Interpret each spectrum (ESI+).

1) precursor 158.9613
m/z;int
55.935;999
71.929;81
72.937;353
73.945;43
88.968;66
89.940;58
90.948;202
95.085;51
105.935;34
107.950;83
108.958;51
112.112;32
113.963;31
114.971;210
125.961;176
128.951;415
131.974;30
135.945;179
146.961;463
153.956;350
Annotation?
Reads as inorganic or metal-containing ion. Estimated probability 0.80. RT 1.2 min.

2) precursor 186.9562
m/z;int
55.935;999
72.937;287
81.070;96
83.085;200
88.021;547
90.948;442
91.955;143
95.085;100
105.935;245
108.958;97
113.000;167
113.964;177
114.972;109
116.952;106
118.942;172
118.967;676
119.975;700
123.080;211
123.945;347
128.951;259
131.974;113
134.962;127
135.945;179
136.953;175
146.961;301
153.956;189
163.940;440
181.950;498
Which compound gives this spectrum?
Reads as inorganic or metal-containing ion. Estimated probability 0.80. RT 1.2 min.

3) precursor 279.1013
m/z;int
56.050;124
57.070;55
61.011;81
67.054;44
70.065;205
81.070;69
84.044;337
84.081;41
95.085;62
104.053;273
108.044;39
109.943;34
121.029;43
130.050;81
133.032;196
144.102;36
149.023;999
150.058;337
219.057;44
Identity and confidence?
[M+H]+ of C10H18N2O5S; best candidate, uncertain: gamma-Glutamylmethionine, CSCCC(NC(=O)CCC(N)C(=O)O)C(=O)O. Class: Carboxylic acids and derivatives. Estimated probability 0.70. RT 1.2 min.
Structure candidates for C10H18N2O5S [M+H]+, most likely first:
- gamma-Glutamylmethionine, CSCCC(NC(=O)CCC(N)C(=O)O)C(=O)O: 70%
- none of these: 30%
Peak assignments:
- 56.050 C3H6N+
- 57.070 C4H9+
- 61.011 C2H5S+
- 67.054 C5H7+
- 70.065 C4H8N+
- 81.070 C6H9+
- 84.044 C4H6NO+
- 84.081 C5H10N+
- 95.085 C7H11+
- 104.053 C4H10NS+
- 121.029 C7H5O2+
- 130.050 C5H8NO3+
- 133.032 C5H9O2S+
- 149.023 C8H5O3+
- 150.058 C5H12NO2S+

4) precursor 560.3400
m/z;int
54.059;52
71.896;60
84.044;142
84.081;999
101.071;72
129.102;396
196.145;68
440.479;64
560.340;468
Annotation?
Ion C24H46N7O8+, likely [M+H]+ of C24H45N7O8; structure open. Class: Carboxylic acids and derivatives. This scan alone may not settle the call. Estimated probability 0.89. RT 1.2 min.
Structure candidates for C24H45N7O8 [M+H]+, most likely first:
- CC(C)CC(NC(=O)C(N)CCC(N)=O)C(=O)NC(C)C(=O)NC(C(=O)NC(CCCCN)C(=O)O)C(C)O (in silico): 12%
- none of these: 88%
Peak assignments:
- 84.044 C4H6NO+
- 84.081 C5H10N+
- 101.071 C4H9N2O+
- 129.102 C6H13N2O+
- 196.145 C10H18N3O+
- 560.340 precursor

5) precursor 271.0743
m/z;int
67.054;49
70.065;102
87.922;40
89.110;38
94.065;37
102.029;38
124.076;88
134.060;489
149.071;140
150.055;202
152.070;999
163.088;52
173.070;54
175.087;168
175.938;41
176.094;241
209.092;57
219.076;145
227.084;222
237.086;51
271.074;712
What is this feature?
[M+H]+ of C11H14N2O4S; best candidate, uncertain: Cc1ncc(CO)c(C2NC(C(=O)O)CS2)c1O. Class: Carboxylic acids and derivatives. Estimated probability 0.55. RT 1.3 min.
Structure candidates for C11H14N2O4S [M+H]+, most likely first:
- Cc1ncc(CO)c(C2NC(C(=O)O)CS2)c1O: 55%
- Cc1ncc(CO)c(C=NC(CS)C(=O)O)c1O (in silico): 7%
- none of these: 38%
Peak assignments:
- 67.054 C5H7+
- 70.065 C4H8N+
- 124.076 C7H10NO+
- 134.060 C8H8NO+
- 149.071 C8H9N2O+
- 150.055 C8H8NO2+
- 152.070 C8H10NO2+
- 173.070 C10H9N2O+ (CH6O3S lost)
- 175.087 C10H11N2O+ (CH4O3S lost)
- 176.094 C10H12N2O+•
- 209.092 C10H13N2O3+ (CH2OS lost)
- 219.076 C11H11N2O3+ (H4OS lost)
- 227.084 C10H15N2O2S+ (CO2 lost)
- 237.086 C11H13N2O4+ (H2S lost)
- 271.074 precursor

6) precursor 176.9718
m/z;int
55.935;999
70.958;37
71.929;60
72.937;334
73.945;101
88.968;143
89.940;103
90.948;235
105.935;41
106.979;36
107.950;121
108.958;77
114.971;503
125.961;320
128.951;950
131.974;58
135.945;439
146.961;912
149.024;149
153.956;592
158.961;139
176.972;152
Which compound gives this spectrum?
Reads as inorganic or metal-containing ion. Estimated probability 0.80. RT 1.3 min.

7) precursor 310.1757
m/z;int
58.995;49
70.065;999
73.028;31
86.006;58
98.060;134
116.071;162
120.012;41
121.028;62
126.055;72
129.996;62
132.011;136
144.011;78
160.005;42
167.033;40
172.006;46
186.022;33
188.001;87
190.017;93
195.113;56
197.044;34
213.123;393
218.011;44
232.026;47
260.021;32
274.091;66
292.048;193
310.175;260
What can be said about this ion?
Likely Pro-Pro-Pro, O=C(O)C1CCCN1C(=O)C1CCCN1C(=O)C1CCCN1 or a close isomer (C15H23N3O4, [M+H]+). Class: Polypeptides. Estimated probability 0.75. RT 1.3 min.
Structure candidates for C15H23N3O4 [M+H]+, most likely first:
- Pro-Pro-Pro, O=C(O)C1CCCN1C(=O)C1CCCN1C(=O)C1CCCN1: 75%
- none of these: 25%
Peak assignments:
- 70.065 C4H8N+
- 98.060 C5H8NO+
- 116.071 C5H10NO2+
- 121.028 C7H5O2+
- 126.055 C6H8NO2+
- 167.033 C8H7O4+
- 195.113 C10H15N2O2+
- 213.123 C10H17N2O3+ (C5H7NO lost)
- 310.175 precursor

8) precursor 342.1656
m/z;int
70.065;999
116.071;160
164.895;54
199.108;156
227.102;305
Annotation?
Likely Pro-Glu-Pro, O=C(O)CCC(NC(=O)C1CCCN1)C(=O)N1CCCC1C(=O)O or a close isomer (C15H23N3O6, [M+H]+). Class: Polypeptides. Estimated probability 0.72. RT 1.3 min.
Structure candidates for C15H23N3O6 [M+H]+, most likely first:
- Pro-Glu-Pro, O=C(O)CCC(NC(=O)C1CCCN1)C(=O)N1CCCC1C(=O)O: 72%
- none of these: 28%
Peak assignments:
- 70.065 C4H8N+
- 116.071 C5H10NO2+
- 199.108 C9H15N2O3+
- 227.102 C10H15N2O4+

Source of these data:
Species: Mus musculus
Acquired on: Q Exactive
Study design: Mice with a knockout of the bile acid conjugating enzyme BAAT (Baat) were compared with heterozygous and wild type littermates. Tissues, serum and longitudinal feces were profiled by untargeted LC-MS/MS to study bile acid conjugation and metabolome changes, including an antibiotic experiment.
Sample: extract: 70% methanol; genotype: wild type; material: ileum
Data set: BAAT knockout mouse metabolome
Repository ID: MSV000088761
